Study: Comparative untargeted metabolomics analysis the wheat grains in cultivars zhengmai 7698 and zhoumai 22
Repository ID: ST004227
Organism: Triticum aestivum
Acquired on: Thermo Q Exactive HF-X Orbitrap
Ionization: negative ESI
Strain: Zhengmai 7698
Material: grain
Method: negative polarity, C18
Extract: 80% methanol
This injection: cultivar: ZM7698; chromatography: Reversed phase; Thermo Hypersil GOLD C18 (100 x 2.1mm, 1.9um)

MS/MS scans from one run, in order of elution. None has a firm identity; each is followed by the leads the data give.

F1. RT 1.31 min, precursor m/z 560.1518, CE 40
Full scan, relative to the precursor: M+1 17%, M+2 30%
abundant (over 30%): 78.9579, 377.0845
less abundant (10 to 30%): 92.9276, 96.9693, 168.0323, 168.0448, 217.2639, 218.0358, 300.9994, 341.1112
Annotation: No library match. Candidate ion formulas, none certain: C18H31N3O15P- (69% of fragment height).

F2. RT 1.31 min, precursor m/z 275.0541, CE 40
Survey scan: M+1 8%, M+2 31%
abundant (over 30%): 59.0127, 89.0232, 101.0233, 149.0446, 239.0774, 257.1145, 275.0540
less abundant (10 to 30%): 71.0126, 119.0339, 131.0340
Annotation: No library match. No confident formula.

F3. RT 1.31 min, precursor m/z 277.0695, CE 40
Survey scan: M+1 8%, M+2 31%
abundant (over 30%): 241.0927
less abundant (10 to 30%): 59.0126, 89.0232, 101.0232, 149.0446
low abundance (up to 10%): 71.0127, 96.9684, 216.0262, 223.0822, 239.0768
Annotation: C8H18ClO8-; most likely C8H18O8 as [M+Cl]-. No structure assigned.

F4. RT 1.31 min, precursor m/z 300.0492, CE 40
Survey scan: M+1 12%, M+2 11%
abundant (over 30%): 78.9579 [O3P-], 300.0485 [precursor]
less abundant (10 to 30%): 96.9685 [H2O4P-]
low abundance (up to 10%): 118.0508, 199.0008 [C4H8O7P- loss of C4H7NO2], 242.0802
Annotation: Tentatively N-Acetyl-D-Glucosamine 6-Phosphate, CC(=O)NC1C(O)OC(COP(=O)(O)O)C(O)C1O (C8H16NO9P, [M-H]-). (p = 0.60).
Structure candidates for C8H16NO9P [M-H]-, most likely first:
  N-Acetyl-D-Glucosamine 6-Phosphate, CC(=O)NC1C(O)OC(COP(=O)(O)O)C(O)C1O, p=60%
  CC(=O)NC(C=O)C(O)C(O)C(O)COP(=O)(O)O, p=7%
  not listed, p=33%

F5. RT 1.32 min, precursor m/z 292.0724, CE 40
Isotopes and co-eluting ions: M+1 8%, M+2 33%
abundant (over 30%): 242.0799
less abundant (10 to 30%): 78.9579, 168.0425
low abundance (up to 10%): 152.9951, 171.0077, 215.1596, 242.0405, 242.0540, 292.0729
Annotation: The ion is C8H20ClNO6P-.

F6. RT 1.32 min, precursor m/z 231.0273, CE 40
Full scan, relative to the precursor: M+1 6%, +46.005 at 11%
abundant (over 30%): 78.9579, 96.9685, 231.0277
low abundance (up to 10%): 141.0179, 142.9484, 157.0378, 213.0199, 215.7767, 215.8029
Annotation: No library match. Candidate ion formulas, none certain: C5H12O8P- (51% of fragment height). The first would be C5H13O8P as [M-H]-. Assuming C5H12O8P-: assigned ions: 96.9685 H2O4P-, 78.9579 O3P-.

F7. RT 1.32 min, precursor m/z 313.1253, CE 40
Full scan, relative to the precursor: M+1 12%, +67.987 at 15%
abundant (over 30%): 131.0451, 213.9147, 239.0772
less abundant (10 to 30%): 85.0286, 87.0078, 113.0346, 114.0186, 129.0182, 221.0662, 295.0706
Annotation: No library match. No confident formula.

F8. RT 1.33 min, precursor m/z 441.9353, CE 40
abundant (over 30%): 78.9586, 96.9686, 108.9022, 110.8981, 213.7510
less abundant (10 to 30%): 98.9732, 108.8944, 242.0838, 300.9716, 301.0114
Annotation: Reads as inorganic or metal-containing ion. (p = 0.65)

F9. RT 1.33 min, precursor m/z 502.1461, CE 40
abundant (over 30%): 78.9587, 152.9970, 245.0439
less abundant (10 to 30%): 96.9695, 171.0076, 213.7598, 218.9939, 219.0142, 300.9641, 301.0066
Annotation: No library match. No confident formula.

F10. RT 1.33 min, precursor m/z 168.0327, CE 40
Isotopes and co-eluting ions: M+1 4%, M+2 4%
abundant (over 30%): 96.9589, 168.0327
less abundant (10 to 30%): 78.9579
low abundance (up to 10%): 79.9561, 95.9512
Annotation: Reads as inorganic or metal-containing ion. (p = 0.80)

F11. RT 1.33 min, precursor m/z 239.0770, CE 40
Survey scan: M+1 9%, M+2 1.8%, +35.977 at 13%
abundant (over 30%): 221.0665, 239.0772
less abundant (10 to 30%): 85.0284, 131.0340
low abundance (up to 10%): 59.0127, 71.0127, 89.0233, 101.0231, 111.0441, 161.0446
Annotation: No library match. No confident formula. Losses from the precursor: C6H12O6 to 59.0127.

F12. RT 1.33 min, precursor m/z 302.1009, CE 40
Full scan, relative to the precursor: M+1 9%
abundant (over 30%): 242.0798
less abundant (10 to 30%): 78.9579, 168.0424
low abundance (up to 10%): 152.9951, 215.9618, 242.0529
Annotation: The ion is C9H21NO8P-.

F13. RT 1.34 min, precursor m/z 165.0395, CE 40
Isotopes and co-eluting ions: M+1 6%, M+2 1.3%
abundant (over 30%): 75.0075 [C2H3O3- loss of C3H6O3], 165.0396 [precursor]
less abundant (10 to 30%): 129.0182 [C5H5O4- loss of 2 H2O]
low abundance (up to 10%): 55.0178 [C3H3O- loss of C2H6O5], 59.0126 [C2H3O2- acetate or sugar cross-ring ion], 71.0126, 72.9918 [C2HO3- loss of C3H8O3], 89.0232, 99.0076, 147.0290 [C5H7O5- loss of H2O]
Annotation: [M-H]- of C5H10O6, probably Xylonic acid, O=C(O)C(O)C(O)C(O)CO. (p = 0.79).
Structure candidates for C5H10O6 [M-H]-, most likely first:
  Xylonic acid, O=C(O)C(O)C(O)C(O)CO, p=79%
  not listed, p=21%

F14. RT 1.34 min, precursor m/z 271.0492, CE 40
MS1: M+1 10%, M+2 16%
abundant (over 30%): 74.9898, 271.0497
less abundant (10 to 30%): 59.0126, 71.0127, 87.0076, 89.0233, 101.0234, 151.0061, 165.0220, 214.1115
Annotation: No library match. Candidate ion formulas, none certain: C8H15O8S- (51% of fragment height).

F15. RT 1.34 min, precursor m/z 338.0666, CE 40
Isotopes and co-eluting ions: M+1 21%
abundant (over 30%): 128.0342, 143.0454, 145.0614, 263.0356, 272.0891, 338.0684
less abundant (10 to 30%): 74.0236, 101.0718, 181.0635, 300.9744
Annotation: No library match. No confident formula.
